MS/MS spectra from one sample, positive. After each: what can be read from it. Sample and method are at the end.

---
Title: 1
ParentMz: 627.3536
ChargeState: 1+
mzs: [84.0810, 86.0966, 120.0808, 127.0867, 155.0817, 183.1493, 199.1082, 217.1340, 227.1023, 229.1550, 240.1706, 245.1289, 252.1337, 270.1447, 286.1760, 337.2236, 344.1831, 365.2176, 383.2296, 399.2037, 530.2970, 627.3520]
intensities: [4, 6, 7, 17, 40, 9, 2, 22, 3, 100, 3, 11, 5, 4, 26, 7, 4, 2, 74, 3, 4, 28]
label: [null, "C5H12N+", "C8H10N+", "C6H11N2O+", "C7H11N2O2+", "C10H19N2O+", null, "C13H17N2O+", null, "C11H21N2O3+", null, "C14H17N2O2+", "C12H18N3O3+", "C12H20N3O4+", "C13H24N3O4+", null, null, null, "C18H31N4O5+", null, null, "C32H47N6O7+ (precursor)"]
-> Likely Isoleucine, L-prolyl-phenylalanyl-prolylglycyl-prolyl-, CCC(C)C(NC(=O)C1CCCN1C(=O)CNC(=O)C1CCCN1C(=O)C(Cc1ccccc1)NC(=O)C1CCCN1)C(=O)O or a close isomer (C32H46N6O7, [M+H]+). Observed at 169 s.
Ranked candidates for C32H46N6O7 [M+H]+: 0.72 Isoleucine, L-prolyl-phenylalanyl-prolylglycyl-prolyl-, CCC(C)C(NC(=O)C1CCCN1C(=O)CNC(=O)C1CCCN1C(=O)C(Cc1ccccc1)NC(=O)C1CCCN1)C(=O)O | 0.03 CC(C)CC(NC(=O)C1CCCN1C(=O)CNC(=O)C1CCCN1C(=O)C(Cc1ccccc1)NC(=O)C1CCCN1)C(=O)O (in silico) | 0.25 other

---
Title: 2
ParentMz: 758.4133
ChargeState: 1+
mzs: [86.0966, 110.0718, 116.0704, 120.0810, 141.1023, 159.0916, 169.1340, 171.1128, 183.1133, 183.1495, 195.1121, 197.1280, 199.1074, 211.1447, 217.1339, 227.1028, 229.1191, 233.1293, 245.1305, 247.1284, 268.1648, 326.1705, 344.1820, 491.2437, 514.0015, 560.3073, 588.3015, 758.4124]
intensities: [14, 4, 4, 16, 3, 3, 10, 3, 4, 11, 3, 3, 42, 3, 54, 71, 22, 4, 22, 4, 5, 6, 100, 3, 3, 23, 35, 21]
label: ["C5H12N+", "C5H8N3+", null, "C8H10N+", null, null, "C9H17N2O+", null, null, "C10H19N2O+", null, null, "C9H15N2O3+", null, "C13H17N2O+", "C10H15N2O4+", null, null, null, null, null, "C15H24N3O5+", null, null, null, null, null, "C37H56N7O10+ (precursor)"]
-> C37H56N7O10+; most likely C37H55N7O10 as [M+H]+. No structure assigned. Observed at 171 s.
Ranked candidates for C37H55N7O10 [M+H]+: 0.15 CC(NC(=O)C(N)C(C)C)C(=O)N1CCCC1C(=O)NC(Cc1ccccc1)C(=O)N1CCCC1C(=O)NC(CCC(=O)O)C(=O)NC(C(=O)O)C(C)C (in silico) | 0.85 other

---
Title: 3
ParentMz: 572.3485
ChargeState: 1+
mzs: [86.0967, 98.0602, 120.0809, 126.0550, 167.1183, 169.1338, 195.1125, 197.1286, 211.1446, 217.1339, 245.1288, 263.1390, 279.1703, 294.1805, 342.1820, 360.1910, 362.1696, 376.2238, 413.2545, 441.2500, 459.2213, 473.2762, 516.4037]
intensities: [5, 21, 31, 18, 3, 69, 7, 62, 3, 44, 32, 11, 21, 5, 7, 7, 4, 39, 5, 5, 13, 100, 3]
label: ["C5H12N+", "C5H8NO+", "C8H10N+", "C6H8NO2+", null, "C9H17N2O+", "C10H15N2O2+", "C10H17N2O2+", null, "C13H17N2O+", "C14H17N2O2+", "C14H19N2O3+", "C15H23N2O3+", "C15H24N3O3+", "C19H24N3O3+", "C19H26N3O4+", null, "C20H30N3O4+", "C23H33N4O3+", "C24H33N4O4+", null, "C25H37N4O5+", null]
-> Tentatively CC(C)CC(NC(=O)C(Cc1ccccc1)NC(=O)C1CCCN1C(=O)C1CCCN1C(=O)C(N)C(C)C)C(=O)O or a related isomer (C30H45N5O6, [M+H]+). Class: Polypeptides. Observed at 177 s.
Ranked candidates for C30H45N5O6 [M+H]+: 0.57 CC(C)CC(NC(=O)C(Cc1ccccc1)NC(=O)C1CCCN1C(=O)C1CCCN1C(=O)C(N)C(C)C)C(=O)O | 0.05 CCC(C)C(NC(=O)C(Cc1ccccc1)NC(=O)C1CCCN1C(=O)C1CCCN1C(=O)C(N)C(C)C)C(=O)O (in silico) | 0.38 other

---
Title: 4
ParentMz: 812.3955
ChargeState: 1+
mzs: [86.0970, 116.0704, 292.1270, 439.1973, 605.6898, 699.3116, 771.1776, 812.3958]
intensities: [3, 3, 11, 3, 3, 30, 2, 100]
label: ["C5H12N+", "C5H10NO2+", null, null, null, null, null, "C41H55N7NaO9+ (precursor)"]
-> C41H55N7NaO9+; most likely C41H55N7O9 as [M+Na]+. No structure assigned. A better scan would help confirm this. Observed at 180 s.
Ranked candidates for C41H55N7O9 [M+Na]+: 0.39 CCC(C)C(NC(=O)C1CCCN1C(=O)CNC(=O)C1CCCN1C(=O)C(Cc1ccccc1)NC(=O)C1CCCN1C(=O)C(N)Cc1ccc(O)cc1)C(=O)O | 0.03 CC(C)CC(NC(=O)C1CCCN1C(=O)CNC(=O)C1CCCN1C(=O)C(Cc1ccccc1)NC(=O)C1CCCN1C(=O)C(N)Cc1ccc(O)cc1)C(=O)O (in silico) | 0.58 other

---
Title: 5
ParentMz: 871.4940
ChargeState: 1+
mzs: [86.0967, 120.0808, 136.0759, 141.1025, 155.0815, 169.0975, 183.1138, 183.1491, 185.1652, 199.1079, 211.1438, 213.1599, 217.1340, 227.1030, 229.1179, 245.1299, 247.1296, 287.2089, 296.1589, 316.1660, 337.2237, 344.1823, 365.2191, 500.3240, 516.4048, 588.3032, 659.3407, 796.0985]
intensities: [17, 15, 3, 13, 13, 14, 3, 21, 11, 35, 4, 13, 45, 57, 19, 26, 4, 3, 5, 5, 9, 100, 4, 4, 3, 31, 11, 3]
label: ["C5H12N+", "C8H10N+", null, "C7H13N2O+", "C7H11N2O2+", "C8H13N2O2+", null, "C10H19N2O+", "C10H21N2O+", "C9H15N2O3+", null, "C11H21N2O2+", "C13H17N2O+", "C10H15N2O4+", "C10H17N2O4+", "C14H17N2O2+", null, null, null, "C17H22N3O3+", null, null, null, null, null, "C29H42N5O8+", null, null]
-> C43H67N8O11+; most likely C43H66N8O11 as [M+H]+. No structure assigned. Observed at 182 s.

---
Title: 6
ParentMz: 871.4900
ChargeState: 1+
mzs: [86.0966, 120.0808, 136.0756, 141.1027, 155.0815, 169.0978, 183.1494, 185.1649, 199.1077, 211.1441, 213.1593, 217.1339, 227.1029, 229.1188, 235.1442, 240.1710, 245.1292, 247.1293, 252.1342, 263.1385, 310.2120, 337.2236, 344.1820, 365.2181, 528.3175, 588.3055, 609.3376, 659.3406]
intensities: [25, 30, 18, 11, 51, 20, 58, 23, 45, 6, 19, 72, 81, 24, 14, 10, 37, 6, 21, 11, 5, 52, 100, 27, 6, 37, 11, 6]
label: ["C5H12N+", "C8H10N+", "C8H10NO+", "C7H13N2O+", "C7H11N2O2+", "C8H13N2O2+", "C10H19N2O+", "C10H21N2O+", "C9H15N2O3+", "C11H19N2O2+", "C11H21N2O2+", "C13H17N2O+", "C10H15N2O4+", null, "C13H19N2O2+", "C12H22N3O2+", "C14H17N2O2+", null, "C12H18N3O3+", "C14H19N2O3+", "C16H28N3O3+", null, null, null, null, null, null, null]
-> C43H67N8O11+; most likely C43H66N8O11 as [M+H]+. No structure assigned. Observed at 179 s.

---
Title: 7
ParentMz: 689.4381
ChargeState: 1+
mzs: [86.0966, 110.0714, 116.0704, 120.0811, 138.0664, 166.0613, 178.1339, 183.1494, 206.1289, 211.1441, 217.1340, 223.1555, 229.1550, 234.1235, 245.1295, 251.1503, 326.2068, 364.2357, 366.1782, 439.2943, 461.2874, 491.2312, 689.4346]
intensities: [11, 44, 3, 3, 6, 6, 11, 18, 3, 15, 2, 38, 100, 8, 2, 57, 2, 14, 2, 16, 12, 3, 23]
label: ["C5H12N+", "C5H8N3+", null, null, "C6H8N3O+", "C7H8N3O2+", "C10H16N3+", "C10H19N2O+", null, "C11H19N2O2+", null, "C11H19N4O+", "C11H21N2O3+", "C12H16N3O2+", null, null, null, "C18H30N5O3+", null, null, "C23H37N6O4+", null, "C34H57N8O7+ (precursor)"]
-> Tentatively CC(C)CC(NC(=O)C1CCCN1C(=O)C(CC(C)C)NC(=O)C1CCCN1C(=O)C(CC(C)C)NC(=O)C(N)Cc1cnc[nH]1)C(=O)O or a related isomer (C34H56N8O7, [M+H]+). Observed at 172 s.
Ranked candidates for C34H56N8O7 [M+H]+: 0.31 CC(C)CC(NC(=O)C1CCCN1C(=O)C(CC(C)C)NC(=O)C1CCCN1C(=O)C(CC(C)C)NC(=O)C(N)Cc1cnc[nH]1)C(=O)O | 0.04 CC(C)CC(N)C(=O)NC(Cc1cnc[nH]1)C(=O)NC(CC(C)C)C(=O)N1CCCC1C(=O)NC(CC(C)C)C(=O)N1CCCC1C(=O)O | 0.65 other

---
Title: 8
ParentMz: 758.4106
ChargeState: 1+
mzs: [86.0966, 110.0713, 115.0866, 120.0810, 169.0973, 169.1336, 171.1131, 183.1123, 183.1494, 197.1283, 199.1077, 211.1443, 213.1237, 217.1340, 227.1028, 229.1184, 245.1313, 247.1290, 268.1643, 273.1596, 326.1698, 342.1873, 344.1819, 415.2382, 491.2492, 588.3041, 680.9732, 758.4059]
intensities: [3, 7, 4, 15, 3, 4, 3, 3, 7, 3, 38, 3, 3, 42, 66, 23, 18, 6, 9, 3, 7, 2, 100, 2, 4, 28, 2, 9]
label: [null, "C5H8N3+", null, "C8H10N+", null, null, null, null, "C10H19N2O+", null, "C9H15N2O3+", null, null, "C13H17N2O+", "C10H15N2O4+", "C10H17N2O4+", null, "C10H19N2O5+", null, null, null, null, null, null, null, "C29H42N5O8+", null, "C37H56N7O10+ (precursor)"]
-> C37H56N7O10+; most likely C37H55N7O10 as [M+H]+. No structure assigned. Observed at 170 s.
Ranked candidates for C37H55N7O10 [M+H]+: 0.15 CC(NC(=O)C(N)C(C)C)C(=O)N1CCCC1C(=O)NC(Cc1ccccc1)C(=O)N1CCCC1C(=O)NC(CCC(=O)O)C(=O)NC(C(=O)O)C(C)C (in silico) | 0.85 other

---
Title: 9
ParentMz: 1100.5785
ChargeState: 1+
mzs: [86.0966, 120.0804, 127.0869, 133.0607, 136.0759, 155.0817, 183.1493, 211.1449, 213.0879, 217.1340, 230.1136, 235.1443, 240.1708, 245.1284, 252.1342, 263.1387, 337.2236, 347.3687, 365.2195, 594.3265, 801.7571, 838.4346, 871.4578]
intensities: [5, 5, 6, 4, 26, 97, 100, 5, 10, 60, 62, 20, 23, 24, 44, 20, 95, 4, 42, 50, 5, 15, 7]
label: ["C5H12N+", "C8H10N+", "C6H11N2O+", "C4H9N2O3+", "C8H10NO+", "C7H11N2O2+", "C10H19N2O+", "C11H19N2O2+", null, "C13H17N2O+", "C9H16N3O4+", "C13H19N2O2+", "C12H22N3O2+", "C14H17N2O2+", "C12H18N3O3+", "C14H19N2O3+", null, "C25H47+", null, null, null, null, null]
-> Tentatively CCC(C)C(NC(=O)C1CCCN1C(=O)CNC(=O)C1CCCN1C(=O)C(Cc1ccccc1)NC(=O)C1CCCN1C(=O)C(Cc1ccc(O)cc1)NC(=O)C(N)C(C)C)C(=O)N1CCCC1C(=O)NC(CC(N)=O)C(=O)O or a related isomer (C55H77N11O13, [M+H]+). Class: Carboxylic acids and derivatives. Observed at 179 s.
Ranked candidates for C55H77N11O13 [M+H]+: 0.20 CCC(C)C(NC(=O)C1CCCN1C(=O)CNC(=O)C1CCCN1C(=O)C(Cc1ccccc1)NC(=O)C1CCCN1C(=O)C(Cc1ccc(O)cc1)NC(=O)C(N)C(C)C)C(=O)N1CCCC1C(=O)NC(CC(N)=O)C(=O)O | 0.80 other

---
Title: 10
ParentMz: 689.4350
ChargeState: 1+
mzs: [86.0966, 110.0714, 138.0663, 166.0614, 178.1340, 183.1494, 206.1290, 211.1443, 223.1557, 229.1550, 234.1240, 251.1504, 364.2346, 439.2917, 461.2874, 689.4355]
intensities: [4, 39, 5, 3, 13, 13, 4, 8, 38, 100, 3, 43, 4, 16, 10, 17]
label: [null, "C5H8N3+", "C6H8N3O+", null, "C10H16N3+", "C10H19N2O+", null, "C11H19N2O2+", "C11H19N4O+", "C11H21N2O3+", null, null, null, null, "C23H37N6O4+", "C34H57N8O7+ (precursor)"]
-> Tentatively CC(C)CC(NC(=O)C1CCCN1C(=O)C(CC(C)C)NC(=O)C1CCCN1C(=O)C(CC(C)C)NC(=O)C(N)Cc1cnc[nH]1)C(=O)O or a related isomer (C34H56N8O7, [M+H]+). Observed at 168 s.
Ranked candidates for C34H56N8O7 [M+H]+: 0.31 CC(C)CC(NC(=O)C1CCCN1C(=O)C(CC(C)C)NC(=O)C1CCCN1C(=O)C(CC(C)C)NC(=O)C(N)Cc1cnc[nH]1)C(=O)O | 0.04 CC(C)CC(N)C(=O)NC(Cc1cnc[nH]1)C(=O)NC(CC(C)C)C(=O)N1CCCC1C(=O)NC(CC(C)C)C(=O)N1CCCC1C(=O)O | 0.65 other

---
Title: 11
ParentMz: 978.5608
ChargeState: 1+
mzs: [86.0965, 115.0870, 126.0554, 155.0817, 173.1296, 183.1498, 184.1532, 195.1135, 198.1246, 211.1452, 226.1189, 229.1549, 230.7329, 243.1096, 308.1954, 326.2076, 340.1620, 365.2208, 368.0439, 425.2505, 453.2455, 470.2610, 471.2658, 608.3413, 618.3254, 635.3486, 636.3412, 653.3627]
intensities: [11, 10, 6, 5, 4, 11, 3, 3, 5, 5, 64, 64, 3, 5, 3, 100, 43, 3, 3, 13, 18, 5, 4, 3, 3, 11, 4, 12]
label: ["C5H12N+", "C5H11N2O+", "C6H8NO2+", "C7H11N2O2+", null, "C10H19N2O+", null, null, "C9H16N3O2+", "C11H19N2O2+", "C10H16N3O3+", "C11H21N2O3+", null, null, null, null, null, null, null, null, null, null, null, null, null, null, null, null]
-> C45H76N11O13+; most likely C45H75N11O13 as [M+H]+. No structure assigned. Observed at 172 s.

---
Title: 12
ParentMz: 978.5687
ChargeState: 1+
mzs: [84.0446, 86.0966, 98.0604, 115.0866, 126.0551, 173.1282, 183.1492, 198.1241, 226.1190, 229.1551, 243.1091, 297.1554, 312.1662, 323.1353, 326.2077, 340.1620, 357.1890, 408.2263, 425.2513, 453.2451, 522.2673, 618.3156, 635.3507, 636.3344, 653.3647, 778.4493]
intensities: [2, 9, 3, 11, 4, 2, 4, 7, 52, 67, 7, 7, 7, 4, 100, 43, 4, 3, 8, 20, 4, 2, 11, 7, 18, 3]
label: [null, "C5H12N+", null, "C5H11N2O+", null, null, "C10H19N2O+", "C9H16N3O2+", "C10H16N3O3+", "C11H21N2O3+", "C9H15N4O4+", null, null, null, null, null, null, null, null, null, null, null, null, null, null, null]
-> C45H76N11O13+; most likely C45H75N11O13 as [M+H]+. No structure assigned. Observed at 170 s.

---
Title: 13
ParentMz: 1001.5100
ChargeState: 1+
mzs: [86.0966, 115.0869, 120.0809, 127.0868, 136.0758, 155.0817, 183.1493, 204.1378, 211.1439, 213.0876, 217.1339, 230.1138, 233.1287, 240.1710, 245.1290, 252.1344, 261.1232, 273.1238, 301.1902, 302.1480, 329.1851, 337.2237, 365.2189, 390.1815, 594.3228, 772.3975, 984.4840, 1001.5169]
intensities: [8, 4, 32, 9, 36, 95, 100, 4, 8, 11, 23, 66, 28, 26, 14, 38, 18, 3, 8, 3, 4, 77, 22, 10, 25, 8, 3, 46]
label: ["C5H12N+", "C5H11N2O+", "C8H10N+", "C6H11N2O+", "C8H10NO+", "C7H11N2O2+", "C10H19N2O+", "C13H18NO+", "C11H19N2O2+", null, "C13H17N2O+", "C9H16N3O4+", "C13H17N2O2+", "C12H22N3O2+", "C14H17N2O2+", "C12H18N3O3+", "C14H17N2O3+", null, null, null, null, null, null, "C23H24N3O3+", null, null, null, "C50H69N10O12+ (precursor)"]
-> Tentatively CCC(C)C(NC(=O)C1CCCN1C(=O)CNC(=O)C1CCCN1C(=O)C(Cc1ccccc1)NC(=O)C1CCCN1C(=O)C(N)Cc1ccc(O)cc1)C(=O)N1CCCC1C(=O)NC(CC(N)=O)C(=O)O or a related isomer (C50H68N10O12, [M+H]+). Observed at 168 s.
Ranked candidates for C50H68N10O12 [M+H]+: 0.39 CCC(C)C(NC(=O)C1CCCN1C(=O)CNC(=O)C1CCCN1C(=O)C(Cc1ccccc1)NC(=O)C1CCCN1C(=O)C(N)Cc1ccc(O)cc1)C(=O)N1CCCC1C(=O)NC(CC(N)=O)C(=O)O | 0.61 other

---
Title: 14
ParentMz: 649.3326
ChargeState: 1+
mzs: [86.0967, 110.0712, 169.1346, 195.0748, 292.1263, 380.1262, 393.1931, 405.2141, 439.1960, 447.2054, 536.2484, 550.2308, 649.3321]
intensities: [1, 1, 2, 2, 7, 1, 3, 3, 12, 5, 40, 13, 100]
label: [null, null, "C9H17N2O+", "C7H12N2NaO3+", null, null, null, null, null, null, null, null, "C32H46N6NaO7+ (precursor)"]
-> Tentatively Isoleucine, L-prolyl-phenylalanyl-prolylglycyl-prolyl-, CCC(C)C(NC(=O)C1CCCN1C(=O)CNC(=O)C1CCCN1C(=O)C(Cc1ccccc1)NC(=O)C1CCCN1)C(=O)O or a related isomer (C32H46N6O7, [M+Na]+). Class: Polypeptides. A better scan would help confirm this. Observed at 166 s.
Ranked candidates for C32H46N6O7 [M+Na]+: 0.56 Isoleucine, L-prolyl-phenylalanyl-prolylglycyl-prolyl-, CCC(C)C(NC(=O)C1CCCN1C(=O)CNC(=O)C1CCCN1C(=O)C(Cc1ccccc1)NC(=O)C1CCCN1)C(=O)O | 0.44 other

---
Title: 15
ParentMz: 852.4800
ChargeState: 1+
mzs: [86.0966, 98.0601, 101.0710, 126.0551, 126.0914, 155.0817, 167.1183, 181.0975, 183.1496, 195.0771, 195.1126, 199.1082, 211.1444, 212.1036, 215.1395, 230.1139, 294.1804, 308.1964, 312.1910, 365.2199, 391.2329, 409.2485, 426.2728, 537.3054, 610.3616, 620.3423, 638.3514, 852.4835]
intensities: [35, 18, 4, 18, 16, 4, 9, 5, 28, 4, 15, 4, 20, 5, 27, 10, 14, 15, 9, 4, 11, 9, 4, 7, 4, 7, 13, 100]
label: ["C5H12N+", "C5H8NO+", "C4H9N2O+", "C6H8NO2+", "C7H12NO+", "C7H11N2O2+", "C9H15N2O+", "C9H13N2O2+", "C10H19N2O+", "C9H11N2O3+", "C10H15N2O2+", "C9H15N2O3+", "C11H19N2O2+", "C9H14N3O3+", "C10H19N2O3+", "C9H16N3O4+", null, "C16H26N3O3+", null, null, null, "C25H33N2O3+", null, null, null, null, null, "C39H66N9O12+ (precursor)"]
-> Tentative composition C39H66N9O12+. Observed at 169 s.

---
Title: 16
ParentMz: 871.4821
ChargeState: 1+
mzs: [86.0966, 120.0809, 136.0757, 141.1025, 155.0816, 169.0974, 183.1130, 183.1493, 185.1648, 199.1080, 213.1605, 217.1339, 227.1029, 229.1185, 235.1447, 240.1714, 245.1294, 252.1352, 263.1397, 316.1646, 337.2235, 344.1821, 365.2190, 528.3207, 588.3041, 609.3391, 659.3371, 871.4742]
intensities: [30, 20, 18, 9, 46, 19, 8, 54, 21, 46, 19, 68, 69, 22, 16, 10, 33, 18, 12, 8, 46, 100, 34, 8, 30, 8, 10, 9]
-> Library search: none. Formula: undetermined. By mass alone: 169.0974 C8H13N2O2+, 155.0816 C7H11N2O2+, 141.1025 C7H13N2O+, 120.0809 C8H10N+, 86.0966 C5H12N+. Often a marker: 120.0809 (phenylalanine immonium), 86.0966 (leucine or isoleucine immonium); isomers are possible. Observed at 178 s.

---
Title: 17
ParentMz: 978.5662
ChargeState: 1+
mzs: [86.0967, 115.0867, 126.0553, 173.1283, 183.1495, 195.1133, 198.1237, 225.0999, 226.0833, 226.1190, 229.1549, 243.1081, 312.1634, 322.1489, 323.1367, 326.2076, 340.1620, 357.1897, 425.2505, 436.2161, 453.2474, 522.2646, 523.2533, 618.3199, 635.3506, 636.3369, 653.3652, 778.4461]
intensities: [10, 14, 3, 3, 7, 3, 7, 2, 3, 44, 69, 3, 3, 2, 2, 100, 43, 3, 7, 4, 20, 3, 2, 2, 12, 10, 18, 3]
label: ["C5H12N+", "C5H11N2O+", null, null, "C10H19N2O+", null, "C9H16N3O2+", null, null, "C10H16N3O3+", "C11H21N2O3+", null, null, null, null, null, null, null, null, null, null, null, null, null, null, null, null, null]
-> C45H76N11O13+; most likely C45H75N11O13 as [M+H]+. No structure assigned. Observed at 171 s.

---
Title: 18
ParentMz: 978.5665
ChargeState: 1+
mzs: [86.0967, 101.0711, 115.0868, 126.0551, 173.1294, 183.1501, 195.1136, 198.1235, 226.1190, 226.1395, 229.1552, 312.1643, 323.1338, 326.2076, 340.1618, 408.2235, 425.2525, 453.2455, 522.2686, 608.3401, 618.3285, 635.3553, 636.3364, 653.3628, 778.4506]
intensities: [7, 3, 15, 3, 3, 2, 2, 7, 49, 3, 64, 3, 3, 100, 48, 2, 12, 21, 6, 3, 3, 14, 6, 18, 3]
label: ["C5H12N+", null, "C5H11N2O+", null, null, null, null, "C9H16N3O2+", "C10H16N3O3+", null, "C11H21N2O3+", null, null, null, null, null, null, null, null, null, null, null, null, null, null]
-> C45H76N11O13+; most likely C45H75N11O13 as [M+H]+. No structure assigned. Observed at 169 s.

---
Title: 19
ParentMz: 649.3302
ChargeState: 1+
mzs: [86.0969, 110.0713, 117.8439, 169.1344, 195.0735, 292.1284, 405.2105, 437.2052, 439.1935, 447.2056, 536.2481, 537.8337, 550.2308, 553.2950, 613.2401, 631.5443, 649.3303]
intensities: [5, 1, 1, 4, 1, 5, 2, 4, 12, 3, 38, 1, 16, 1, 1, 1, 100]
label: ["C5H12N+", null, null, "C9H17N2O+", null, null, null, null, null, "C30H27N2O2+", "C26H35N5NaO6+", null, null, null, null, null, "C32H46N6NaO7+ (precursor)"]
-> Tentatively Isoleucine, L-prolyl-phenylalanyl-prolylglycyl-prolyl-, CCC(C)C(NC(=O)C1CCCN1C(=O)CNC(=O)C1CCCN1C(=O)C(Cc1ccccc1)NC(=O)C1CCCN1)C(=O)O or a related isomer (C32H46N6O7, [M+Na]+). Class: Polypeptides. A better scan would help confirm this. Observed at 167 s.
Ranked candidates for C32H46N6O7 [M+Na]+: 0.56 Isoleucine, L-prolyl-phenylalanyl-prolylglycyl-prolyl-, CCC(C)C(NC(=O)C1CCCN1C(=O)CNC(=O)C1CCCN1C(=O)C(Cc1ccccc1)NC(=O)C1CCCN1)C(=O)O | 0.44 other

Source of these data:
Species: Bacillus subtilis
Instrument: Q Exactive
This injection: material: whole cells; medium: LB
Data set: Bacilus subtilis fungus interaction II
